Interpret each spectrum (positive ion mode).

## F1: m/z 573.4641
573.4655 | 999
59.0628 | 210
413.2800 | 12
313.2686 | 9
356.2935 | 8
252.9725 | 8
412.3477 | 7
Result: Tentative composition C35H66KO3+. Another ion of the same compound would help confirm this. It comes off at 7.4 min.

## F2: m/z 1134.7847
1134.7898 | 999 = C60H112NO18+ precursor
1116.7804 | 620 = C60H110NO17+ (loss of H2O)
630.6141 | 535
954.7328 | 122 = C55H102O12+•
648.6284 | 87 = C42H82NO3+
821.6561 | 70 = C49H89O9+
972.7514 | 68
612.6108 | 62
264.2678 | 42 = C18H34N+
792.6605 | 38 = C44H90NO10+
762.5842 | 26
1113.2203 | 25
792.6777 | 21
821.6334 | 21
847.6271 | 20
Result: Ion C60H112NO18+, likely [M+H]+ of C60H111NO18; structure open. Class: Sphingolipids. Confidence 0.96. It comes off at 7.5 min.
Possible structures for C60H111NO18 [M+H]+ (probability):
  CCCCCCCCCC=CCCC=CC(O)C(COC1OC(CO)C(OC2OC(CO)C(OC3OC(CO)C(O)C(O)C3O)C(O)C2O)C(O)C1O)NC(=O)CCCCCCCCCCCCCCCCCCCCCCC, p=0.13
  CCCCCCCCCCCCCCCCCCCCCCCCCCCCCC=CCCC=CC(O)C(COC1OC(CO)C(OC2OC(CO)C(OC3OC(CO)C(O)C(O)C3O)C(O)C2O)C(O)C1O)NC(=O)CCC, p=0.09
  CCCC=CCCC=CC(O)C(COC1OC(CO)C(OC2OC(CO)C(OC3OC(CO)C(O)C(O)C3O)C(O)C2O)C(O)C1O)NC(=O)CCCCCCCCCCCCCCCCCCCCCCCCCCCCC, p=0.05
  iGb3Cer d18:1/24:1, CCCCCCCCC=CCCCCCCCCCCCCCC(=O)NC(COC1OC(CO)C(OC2OC(CO)C(O)C(OC3OC(CO)C(O)C(O)C3O)C2O)C(O)C1O)C(O)C=CCCCCCCCCCCCCC, p=0.04
  CCCCCCCCCCCCCCCCCCCCCCCCCCCCC=CCCC=CC(O)C(COC1OC(CO)C(OC2OC(CO)C(OC3OC(CO)C(O)C(O)C3O)C(O)C2O)C(O)C1O)NC(=O)CCCC, p=0.04
  something else, p=0.65

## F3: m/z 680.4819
663.4518 | 999 = C42H64O4P+ (loss of NH3)
607.3890 | 306 = C38H56O4P+ (loss of C4H11N)
551.3272 | 194 = C34H48O4P+
680.4789 | 166 = C42H67NO4P+ precursor
495.2648 | 148 = C30H40O4P+
439.2021 | 34
Result: Tentatively Tris(2,4-di-tert-butylphenyl)phosphate, CC(C)(C)c1ccc(OP(=O)(Oc2ccc(C(C)(C)C)cc2C(C)(C)C)Oc2ccc(C(C)(C)C)cc2C(C)(C)C)c(C(C)(C)C)c1 (C42H63O4P, [M+NH4]+). Class: Organic phosphoric acids and derivatives. Confidence 0.53. It comes off at 7.6 min.
Possible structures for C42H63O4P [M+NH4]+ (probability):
  Tris(2,4-di-tert-butylphenyl)phosphate, CC(C)(C)c1ccc(OP(=O)(Oc2ccc(C(C)(C)C)cc2C(C)(C)C)Oc2ccc(C(C)(C)C)cc2C(C)(C)C)c(C(C)(C)C)c1, p=0.53
  something else, p=0.47

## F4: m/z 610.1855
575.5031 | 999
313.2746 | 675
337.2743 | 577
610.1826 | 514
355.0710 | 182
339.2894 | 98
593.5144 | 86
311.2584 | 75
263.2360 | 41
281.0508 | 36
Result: Likely siloxane background ion. Confidence 0.95. It comes off at 7.6 min.

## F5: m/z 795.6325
795.6345 | 999 = C44H89N2NaO6P+ precursor
736.5616 | 227 = C41H80NNaO6P+ (loss of C3H9N)
612.5692 | 108
Result: Ion C44H89N2NaO6P+, likely [M+Na]+ of C44H89N2O6P; structure open. Class: Sphingolipids. Confidence 0.95. It comes off at 7.4 min.

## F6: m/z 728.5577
728.5600 | 999 = C41H79NO7P+ precursor
337.2751 | 340 = C21H37O3+
392.2929 | 172
587.5402 | 125 = C39H71O3+
339.2906 | 79 = C21H39O3+
390.2775 | 42
460.2839 | 26 = C23H43NO6P+
710.5475 | 17 = C41H77NO6P+ (loss of H2O)
307.3017 | 13
294.3163 | 12
579.5333 | 10
Result: A weak lead: PE O-36:3, C41H78NO7P, [M+H]+. Confidence 0.52. It comes off at 7.2 min.

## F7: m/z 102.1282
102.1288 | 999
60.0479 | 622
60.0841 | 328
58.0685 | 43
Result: Tentative composition C6H16N+. It comes off at 7.6 min.

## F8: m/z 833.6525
833.6500 | 999 = C47H91N2NaO6P+ precursor
774.5782 | 204 = C44H82NNaO6P+ (loss of C3H9N)
650.5853 | 111
Result: [M+Na]+ of SM 42:3;O2, C47H91N2O6P. Confidence 1.00. It comes off at 7.3 min.

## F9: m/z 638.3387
621.3109 | 999 = C33H51O7P2+ (loss of NH3)
509.1858 | 217 = C25H35O7P2+
638.3345 | 202 = C33H54NO7P2+ precursor
565.2484 | 162 = C29H43O7P2+ (loss of C4H11N)
453.1198 | 55
279.1155 | 38
335.1765 | 37
Result: Tentative composition C33H54NO7P2+. Confidence 0.59. It comes off at 7.3 min.
Possible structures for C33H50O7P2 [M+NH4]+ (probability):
  CC(C)(C)c1ccc(OP2OCC3(CO2)COP(=O)(Oc2ccc(C(C)(C)C)cc2C(C)(C)C)OC3)c(C(C)(C)C)c1, p=0.39
  something else, p=0.61

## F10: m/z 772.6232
772.6182 | 999 = C44H87NO7P+ precursor
631.5636 | 181 = C41H75O4+
184.0730 | 128 = C5H15NO4P+
Result: Ion C44H87NO7P+, likely [M+H]+ of C44H86NO7P; structure open. Class: Glycerophospholipids. Confidence 0.96. It comes off at 7.5 min.

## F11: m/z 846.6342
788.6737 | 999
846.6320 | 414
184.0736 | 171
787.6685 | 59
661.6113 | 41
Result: Tentative composition C48H90NNaO7P+. This scan alone may not settle the call. Much of the strong signal is not assigned to this ion. It comes off at 7.6 min.

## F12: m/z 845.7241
787.6687 | 999 = C46H91O9+ (loss of C2H6N2)
845.7186 | 201 = C48H97N2O9+ precursor
184.0733 | 165 = C9H12O4+•
Result: Tentative composition C48H97N2O9+. Another ion of the same compound would help confirm this. Confidence 0.61. It comes off at 7.7 min.

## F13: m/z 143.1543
143.1541 | 999 = C8H19N2+ precursor
101.1075 | 128 = C5H13N2+ (loss of C3H6)
59.0637 | 95
84.0807 | 57 = C5H10N+ (loss of C3H9N)
102.0912 | 30
60.0452 | 11
69.0679 | 6
Result: Ion C8H19N2+, likely [M+H]+ of C8H18N2; structure open. Class: Organonitrogen compounds. Confidence 0.87. It comes off at 7.6 min.
Possible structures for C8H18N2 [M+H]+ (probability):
  N,N'-di(propan-2-yl)ethene-1,2-diamine, CC(C)NC=CNC(C)C, p=0.06
  N,N'-di(propan-2-yl)ethanimidamide, CC(=NC(C)C)NC(C)C, p=0.06
  something else, p=0.88

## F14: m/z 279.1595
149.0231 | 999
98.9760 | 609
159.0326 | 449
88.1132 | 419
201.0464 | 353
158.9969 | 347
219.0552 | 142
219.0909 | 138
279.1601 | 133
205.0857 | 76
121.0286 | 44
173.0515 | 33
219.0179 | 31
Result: Reads as calcium adduct ion (CaC10H27N2O4+). Confidence 0.73. It comes off at 7.5 min.

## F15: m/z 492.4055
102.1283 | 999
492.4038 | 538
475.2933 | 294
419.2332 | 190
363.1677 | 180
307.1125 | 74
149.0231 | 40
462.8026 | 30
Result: Small ions: 102.1283 C6H16N+. Ranked ion formulas (unconfirmed): C30H54NO4+ (31% of fragment height). It comes off at 7.6 min.

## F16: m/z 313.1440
149.0235 | 999 = C8H5O3+
91.0544 | 699 = C7H7+
313.1469 | 447 = C19H21O4+ precursor
205.0860 | 242 = C12H13O3+
239.0738 | 60
296.2229 | 60
121.0303 | 38
Result: [M+H]+ of C19H20O4; probably Benzyl butyl phthalate, CCCCOC(=O)c1ccccc1C(=O)OCc1ccccc1 or a near isomer. Class: Benzene and substituted derivatives. Confidence 0.81. It comes off at 7.5 min.
Possible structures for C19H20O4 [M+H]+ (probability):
  Benzyl butyl phthalate, CCCCOC(=O)c1ccccc1C(=O)OCc1ccccc1, p=0.45
  something else, p=0.55

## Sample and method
Sample origin: Homo sapiens
Treatment: rest
Method: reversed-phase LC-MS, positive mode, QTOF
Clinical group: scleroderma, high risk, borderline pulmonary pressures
Material: plasma
Data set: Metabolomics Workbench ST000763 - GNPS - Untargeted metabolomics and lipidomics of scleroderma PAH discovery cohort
